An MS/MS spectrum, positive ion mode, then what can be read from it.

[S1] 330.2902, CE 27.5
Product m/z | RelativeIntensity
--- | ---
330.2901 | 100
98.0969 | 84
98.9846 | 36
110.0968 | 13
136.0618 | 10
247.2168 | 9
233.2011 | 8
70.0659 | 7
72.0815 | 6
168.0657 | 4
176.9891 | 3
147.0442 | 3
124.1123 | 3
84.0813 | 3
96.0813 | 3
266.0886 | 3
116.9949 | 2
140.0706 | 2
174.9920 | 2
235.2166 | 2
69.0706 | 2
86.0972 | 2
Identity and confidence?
Ion C21H36N3+, likely [M+H]+ of C21H35N3; structure open.
Candidates for C21H35N3 [M+H]+, with the chance of each: Jamine, C1CCN2CC34CC(CC5CCCN(CN6CCCCC63)C54)C2C1 (21%); other (79%)
Fragment ions: m/z 330.2901 C21H36N3+ (precursor); m/z 247.2168 C16H27N2+ (C5H9N lost); m/z 233.2011 C15H25N2+ (C6H11N lost); m/z 110.0968 C7H12N+; m/z 98.0969 C6H12N+; m/z 72.0815 C4H10N+; m/z 70.0659 C4H8N+

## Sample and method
Species named by the depositors: Ormosia hosiei
Instrument: Q Exactive
Project: Reference metabolome of Ormosia hosiei, several tissues, redundant spectra removed
